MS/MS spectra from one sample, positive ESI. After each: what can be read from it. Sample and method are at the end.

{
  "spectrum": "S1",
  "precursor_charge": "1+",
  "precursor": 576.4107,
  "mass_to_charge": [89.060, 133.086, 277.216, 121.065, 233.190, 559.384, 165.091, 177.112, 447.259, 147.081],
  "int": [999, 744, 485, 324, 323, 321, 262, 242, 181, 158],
  "label": ["C4H9O2+", "C6H13O3+", "C18H29O2+", "C8H9O+", "C16H25O+", "C30H55O9+ (NH3 lost)", "C10H13O2+", "C8H17O4+", "C22H39O9+", "C10H11O+"]
}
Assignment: [M+NH4]+ of C30H54O9; best candidate, uncertain: Anapoe-X-114, CC(C)(C)CC(C)(C)c1ccc(OCCOCCOCCOCCOCCOCCOCCOCCO)cc1. Elutes at 5.3 min.
Possible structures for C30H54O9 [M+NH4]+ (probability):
  0.53 Anapoe-X-114, CC(C)(C)CC(C)(C)c1ccc(OCCOCCOCCOCCOCCOCCOCCOCCO)cc1
  0.11 CCCCCCCCc1ccc(OCCOCCOCCOCCOCCOCCOCCOCCO)cc1
  0.36 something else

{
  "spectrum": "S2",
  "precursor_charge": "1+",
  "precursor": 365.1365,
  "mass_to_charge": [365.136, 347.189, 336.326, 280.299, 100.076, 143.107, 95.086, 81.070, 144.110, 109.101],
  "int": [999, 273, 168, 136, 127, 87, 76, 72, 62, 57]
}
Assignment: Likely formula C20H22O5 ([M+Na]+, ion C20H22NaO5+). Elutes at 5.3 min.

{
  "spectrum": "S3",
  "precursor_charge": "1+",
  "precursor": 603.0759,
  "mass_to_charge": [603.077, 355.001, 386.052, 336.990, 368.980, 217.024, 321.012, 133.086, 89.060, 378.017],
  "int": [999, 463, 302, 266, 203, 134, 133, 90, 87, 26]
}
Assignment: By mass alone: 133.086 C6H13O3+, 89.060 C4H9O2+. No confident formula. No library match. Elutes at 5.3 min.

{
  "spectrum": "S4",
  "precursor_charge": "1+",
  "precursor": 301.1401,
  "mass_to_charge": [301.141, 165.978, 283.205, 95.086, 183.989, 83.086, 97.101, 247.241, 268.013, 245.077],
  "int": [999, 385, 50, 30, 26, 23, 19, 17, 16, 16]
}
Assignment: Best ion formula, uncertain: C13H21N2O6+. The call may need more than this one scan. Elutes at 5.4 min.

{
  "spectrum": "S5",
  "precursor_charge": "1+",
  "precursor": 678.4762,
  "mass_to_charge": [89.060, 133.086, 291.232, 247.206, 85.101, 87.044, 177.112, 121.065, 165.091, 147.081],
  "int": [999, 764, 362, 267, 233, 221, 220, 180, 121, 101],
  "label": ["C4H9O2+", "C6H13O3+", "C19H31O2+", "C17H27O+", "C6H13+", "C4H7O2+", "C8H17O4+", "C8H9O+", "C10H13O2+", "C10H11O+"]
}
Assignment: Tentatively CCCCCCCCCc1ccc(OCCOCCOCCOCCOCCOCCOCCOCCOCCOCCO)cc1 or a related isomer (C35H64O11, [M+NH4]+). Class: Phenol ethers. Elutes at 5.4 min.
Possible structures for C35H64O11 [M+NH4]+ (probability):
  0.18 CCCCCCCCCc1ccc(OCCOCCOCCOCCOCCOCCOCCOCCOCCOCCO)cc1
  0.14 CCCCCCC(C)(C)c1ccc(OCCOCCOCCOCCOCCOCCOCCOCCOCCOCCO)cc1
  0.06 CC(C)CC(C)CC(C)c1ccc(OCCOCCOCCOCCOCCOCCOCCOCCOCCOCCO)cc1
  0.62 something else

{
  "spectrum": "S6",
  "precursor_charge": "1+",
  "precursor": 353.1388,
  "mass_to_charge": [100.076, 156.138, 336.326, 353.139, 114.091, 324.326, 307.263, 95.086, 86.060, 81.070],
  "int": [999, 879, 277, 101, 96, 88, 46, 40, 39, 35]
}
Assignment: Best ion formula, uncertain: C21H21O5+. Possibly formed in the source. Some main peaks are unassigned, so the spectrum may be mixed. Elutes at 5.4 min.

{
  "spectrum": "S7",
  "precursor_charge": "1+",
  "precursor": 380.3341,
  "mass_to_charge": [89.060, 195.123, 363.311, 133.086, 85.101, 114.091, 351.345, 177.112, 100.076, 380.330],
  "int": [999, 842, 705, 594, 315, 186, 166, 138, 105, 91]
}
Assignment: By mass alone: 133.086 C6H13O3+, 114.091 C6H12NO+, 100.076 C5H10NO+, 89.060 C4H9O2+, 85.101 C6H13+. No confident formula. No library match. Elutes at 5.4 min.

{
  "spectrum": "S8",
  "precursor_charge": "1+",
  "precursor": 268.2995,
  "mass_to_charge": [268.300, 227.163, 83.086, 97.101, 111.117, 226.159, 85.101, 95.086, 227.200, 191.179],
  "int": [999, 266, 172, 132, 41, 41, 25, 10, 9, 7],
  "label": ["C18H38N+ precursor", "", "C6H11+", "C7H13+", "C8H15+", "", "C6H13+", "", "", ""]
}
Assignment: The ion is C18H38N+. Elutes at 5.4 min.

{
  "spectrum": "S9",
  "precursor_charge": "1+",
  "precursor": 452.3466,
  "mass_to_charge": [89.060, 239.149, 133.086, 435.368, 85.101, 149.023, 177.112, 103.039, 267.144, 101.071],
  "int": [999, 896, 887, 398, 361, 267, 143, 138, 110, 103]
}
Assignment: By mass alone: 133.086 C6H13O3+, 103.039 C4H7O3+, 101.071 C4H9N2O+, 89.060 C4H9O2+, 85.101 C6H13+. No confident formula. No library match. Elutes at 5.6 min.

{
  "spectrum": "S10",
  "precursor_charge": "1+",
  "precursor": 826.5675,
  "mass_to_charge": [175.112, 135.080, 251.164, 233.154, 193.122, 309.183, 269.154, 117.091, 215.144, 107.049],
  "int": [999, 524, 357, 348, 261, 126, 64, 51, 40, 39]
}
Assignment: By mass alone: 135.080 C9H11O+, 117.091 C6H13O2+. No confident formula. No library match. Elutes at 5.6 min.

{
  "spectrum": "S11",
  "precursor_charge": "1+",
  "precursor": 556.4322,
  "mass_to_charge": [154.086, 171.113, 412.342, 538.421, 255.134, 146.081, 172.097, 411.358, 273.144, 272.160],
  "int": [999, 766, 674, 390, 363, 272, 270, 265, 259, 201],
  "label": ["C8H12NO2+", "C8H15N2O2+", "C24H46NO4+", "C30H56N3O5+ (H2O lost)", "C12H19N2O4+", "C6H12NO3+", "C8H14NO3+", "C24H47N2O3+", "C12H21N2O5+", "C12H22N3O4+"]
}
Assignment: Likely formula C30H57N3O6 ([M+H]+, ion C30H58N3O6+). Elutes at 5.6 min.

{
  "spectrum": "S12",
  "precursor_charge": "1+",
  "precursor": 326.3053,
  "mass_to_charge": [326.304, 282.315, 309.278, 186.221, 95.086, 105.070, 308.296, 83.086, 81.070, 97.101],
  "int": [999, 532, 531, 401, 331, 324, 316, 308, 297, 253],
  "label": ["C20H40NO2+ precursor", "C19H40N+ (CO2 lost)", "C20H37O2+ (NH3 lost)", "C12H28N+", "C7H11+", "C8H9+", "C20H38NO+ (H2O lost)", "C6H11+", "C6H9+", "C7H13+"]
}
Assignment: Likely formula C20H39NO2 ([M+H]+, ion C20H40NO2+). Elutes at 5.6 min.

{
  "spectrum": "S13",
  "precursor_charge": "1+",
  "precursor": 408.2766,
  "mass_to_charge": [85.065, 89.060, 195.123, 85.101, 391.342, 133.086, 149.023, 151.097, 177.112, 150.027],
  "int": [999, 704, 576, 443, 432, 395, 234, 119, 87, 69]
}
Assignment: By mass alone: 133.086 C6H13O3+, 89.060 C4H9O2+, 85.101 C6H13+, 85.065 C5H9O+. Formula candidates: C20H42NO5S+ (88% of fragment height). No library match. Elutes at 5.6 min.

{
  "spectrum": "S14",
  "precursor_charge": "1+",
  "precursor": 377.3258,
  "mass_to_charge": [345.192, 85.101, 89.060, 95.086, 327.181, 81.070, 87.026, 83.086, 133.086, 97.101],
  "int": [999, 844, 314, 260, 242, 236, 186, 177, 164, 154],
  "label": ["", "C6H13+", "", "C7H11+", "", "C6H9+", "", "C6H11+", "", "C7H13+"]
}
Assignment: Likely formula C21H44O5 ([M+H]+, ion C21H45O5+). Class: Organooxygen compounds. A better scan would help confirm this. Elutes at 5.6 min.

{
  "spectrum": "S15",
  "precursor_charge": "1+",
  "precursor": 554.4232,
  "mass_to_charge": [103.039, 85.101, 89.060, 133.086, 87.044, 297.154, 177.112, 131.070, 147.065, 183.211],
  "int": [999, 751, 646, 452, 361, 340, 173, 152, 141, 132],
  "label": ["C4H7O3+", "C6H13+", "C4H9O2+", "C6H13O3+", "C4H7O2+", "C12H25O8+", "C8H17O4+", "C6H11O3+", "C6H11O4+", "C13H27+"]
}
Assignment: Likely formula C28H56O9 ([M+NH4]+, ion C28H60NO9+). Elutes at 5.6 min.
Possible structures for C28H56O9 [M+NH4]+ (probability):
  0.36 CCCCCCCCCCCCCCOCCOCCOCCOCCOCCOCCOCC(=O)O
  0.10 CCCCCCCCCCCCC(C)OCCOCCOCCOCCOCCOCCOCC(=O)O
  0.54 something else

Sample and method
Species: Amycolatopsis
Mass spectrometer: Q-Exactive
Study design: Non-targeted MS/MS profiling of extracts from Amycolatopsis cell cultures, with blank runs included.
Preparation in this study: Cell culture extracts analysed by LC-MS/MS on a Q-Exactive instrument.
Method: Q-Exactive LC-MS/MS
Material: cell culture extract
Dataset: Amycolatopsis Extracts
